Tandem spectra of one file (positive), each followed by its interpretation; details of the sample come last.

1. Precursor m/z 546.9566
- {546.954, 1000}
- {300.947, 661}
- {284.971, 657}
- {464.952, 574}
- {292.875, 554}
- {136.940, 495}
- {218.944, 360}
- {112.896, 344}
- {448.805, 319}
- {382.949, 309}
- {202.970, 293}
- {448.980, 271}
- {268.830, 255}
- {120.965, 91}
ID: Reads as inorganic or metal-containing ion. Retention 0.4 min.

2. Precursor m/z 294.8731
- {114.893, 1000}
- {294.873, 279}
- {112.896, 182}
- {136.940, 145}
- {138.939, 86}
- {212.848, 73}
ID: Reads as inorganic or metal-containing ion. Retention 0.4 min.

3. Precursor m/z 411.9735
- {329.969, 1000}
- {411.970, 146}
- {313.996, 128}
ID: Tentative formulas, best first: C10H10N3O11S2+ (score 0.11, explains 93%). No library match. Retention 0.4 min.

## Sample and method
Sample origin: Homo sapiens
Study design: Plasma from patients with treatment-resistant depression undergoing electroconvulsive therapy was profiled by untargeted LC-MS. Samples were taken before the first ECT treatment and about 3 weeks later, before the tenth treatment, to look for biomarkers of treatment response.
This injection: time: about 3 weeks, before tenth ECT; material: blood plasma; method: QTOF positive mode; treatment: electroconvulsive therapy; clinical group: treatment-resistant depression
Dataset: Metabolomics Workbench ST000775 - GNPS - Michigan Biomarkers for Refractory Depression (Bluebird) metabolomics pilot study
Repository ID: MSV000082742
